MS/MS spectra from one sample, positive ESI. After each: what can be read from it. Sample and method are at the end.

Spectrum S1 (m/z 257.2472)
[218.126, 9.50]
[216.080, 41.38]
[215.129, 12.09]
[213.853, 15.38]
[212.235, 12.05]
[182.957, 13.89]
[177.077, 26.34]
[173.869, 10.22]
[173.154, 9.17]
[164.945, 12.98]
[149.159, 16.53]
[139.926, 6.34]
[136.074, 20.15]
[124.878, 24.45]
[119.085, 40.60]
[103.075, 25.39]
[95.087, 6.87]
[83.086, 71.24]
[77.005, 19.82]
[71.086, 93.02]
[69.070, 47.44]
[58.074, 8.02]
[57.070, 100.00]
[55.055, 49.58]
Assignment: Likely formula C16H32O2 ([M+H]+, ion C16H33O2+). Class: Fatty Acyls. Estimated probability 0.81. tR 4.2 min.
Assigned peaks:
173.154 C10H21O2+ (C6H12 lost)
103.075 C5H11O2+
83.086 C6H11+
71.086 C5H11+
69.070 C5H9+
57.070 C4H9+
55.055 C4H7+

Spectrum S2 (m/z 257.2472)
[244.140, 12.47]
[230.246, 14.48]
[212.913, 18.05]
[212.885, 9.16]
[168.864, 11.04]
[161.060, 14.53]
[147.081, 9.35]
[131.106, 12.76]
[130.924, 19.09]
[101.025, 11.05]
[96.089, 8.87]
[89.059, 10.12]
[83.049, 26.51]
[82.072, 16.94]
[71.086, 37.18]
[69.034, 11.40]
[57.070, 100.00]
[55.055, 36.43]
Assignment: Likely formula C16H32O2 ([M+H]+, ion C16H33O2+). Estimated probability 0.83. tR 4.2 min.
Possible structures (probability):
Butyl laurate, CCCCCCCCCCCC(=O)OCCCC as [M+H]+, p=0.17
1-[2-(2-butoxyethoxy)ethoxy]octane, CCCCCCCCOCCOCCOCCCC as [M+H-H2O]+, p=0.08
Methyl pentadecanoate, CCCCCCCCCCCCCCC(=O)OC as [M+H]+, p=0.07
Ethyl myristate, CCCCCCCCCCCCCC(=O)OCC as [M+H]+, p=0.06
Dodecyl isobutyrate, CCCCCCCCCCCCOC(=O)C(C)C as [M+H]+, p=0.06
something else, p=0.56
Assigned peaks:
131.106 C7H15O2+
83.049 C5H7O+
71.086 C5H11+
69.034 C4H5O+
57.070 C4H9+
55.055 C4H7+

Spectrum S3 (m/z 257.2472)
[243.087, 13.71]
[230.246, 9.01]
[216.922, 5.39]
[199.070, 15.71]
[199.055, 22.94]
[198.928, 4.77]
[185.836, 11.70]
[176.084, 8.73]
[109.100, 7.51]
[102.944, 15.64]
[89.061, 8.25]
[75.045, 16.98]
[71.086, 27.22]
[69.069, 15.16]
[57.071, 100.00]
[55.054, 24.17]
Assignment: Likely formula C16H32O2 ([M+H]+, ion C16H33O2+). Class: Fatty Acyls. Estimated probability 0.82. tR 4.2 min.
Possible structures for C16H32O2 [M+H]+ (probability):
Methyl pentadecanoate, CCCCCCCCCCCCCCC(=O)OC, p=0.30
Butyl laurate, CCCCCCCCCCCC(=O)OCCCC, p=0.13
Palmitic acid, CCCCCCCCCCCCCCCC(=O)O, p=0.04
something else, p=0.53
Assigned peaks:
71.086 C5H11+
57.071 C4H9+
55.054 C4H7+

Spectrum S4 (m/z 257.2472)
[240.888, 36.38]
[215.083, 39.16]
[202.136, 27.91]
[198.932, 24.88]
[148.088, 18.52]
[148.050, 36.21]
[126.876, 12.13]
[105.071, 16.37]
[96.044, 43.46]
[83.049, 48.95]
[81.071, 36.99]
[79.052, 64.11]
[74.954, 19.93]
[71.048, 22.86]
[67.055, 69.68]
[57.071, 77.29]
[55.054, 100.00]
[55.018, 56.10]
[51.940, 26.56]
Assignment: Likely formula C16H32O2 ([M+H]+, ion C16H33O2+). tR 4.2 min.

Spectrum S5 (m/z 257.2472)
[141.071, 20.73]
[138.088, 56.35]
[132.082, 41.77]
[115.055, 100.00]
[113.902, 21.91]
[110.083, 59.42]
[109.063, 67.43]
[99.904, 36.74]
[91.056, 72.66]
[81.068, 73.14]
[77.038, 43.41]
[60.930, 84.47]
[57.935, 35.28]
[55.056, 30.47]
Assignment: Ion formula C16H33O2+; adduct and structure open. This scan alone may not settle the call. Much of the strong signal is not assigned to this ion. tR 4.2 min.

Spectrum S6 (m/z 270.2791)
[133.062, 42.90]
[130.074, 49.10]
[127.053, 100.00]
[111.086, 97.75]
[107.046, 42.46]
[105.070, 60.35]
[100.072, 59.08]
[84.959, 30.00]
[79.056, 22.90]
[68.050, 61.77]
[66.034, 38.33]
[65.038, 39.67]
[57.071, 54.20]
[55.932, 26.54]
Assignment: Ion formula C17H36NO+; adduct and structure open. This scan alone may not settle the call. Much of the strong signal is not assigned to this ion. tR 4.2 min.

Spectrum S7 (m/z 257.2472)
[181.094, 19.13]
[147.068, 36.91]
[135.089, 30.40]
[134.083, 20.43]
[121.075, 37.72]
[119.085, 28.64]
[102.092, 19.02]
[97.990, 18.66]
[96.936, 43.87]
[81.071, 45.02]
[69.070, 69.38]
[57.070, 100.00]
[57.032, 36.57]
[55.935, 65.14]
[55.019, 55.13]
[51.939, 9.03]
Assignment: Likely formula C16H32O2 ([M+H]+, ion C16H33O2+). tR 4.2 min.

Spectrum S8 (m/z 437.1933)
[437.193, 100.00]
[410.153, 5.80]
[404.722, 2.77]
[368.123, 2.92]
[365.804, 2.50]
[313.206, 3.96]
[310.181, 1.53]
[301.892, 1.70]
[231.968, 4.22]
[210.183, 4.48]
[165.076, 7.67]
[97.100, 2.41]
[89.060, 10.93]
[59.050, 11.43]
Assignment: Tentative composition C24H30NaO6+. This scan alone may not settle the call. Estimated probability 0.69. tR 4.2 min.
Possible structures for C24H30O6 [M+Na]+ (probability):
Eplerenone, COC(=O)C1CC2=CC(=O)CCC2(C)C23OC2CC2(C)C(CCC24CCC(=O)O4)C13, p=0.28
something else, p=0.72
Assigned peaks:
437.193 precursor
368.123 C19H21NaO6+•
165.076 C6H13O5+
59.050 C3H7O+

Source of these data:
Instrument: 6545 Q-TOF LC/MS
Method: Agilent 6545 Q-TOF LC/MS
Run type: blank
Study: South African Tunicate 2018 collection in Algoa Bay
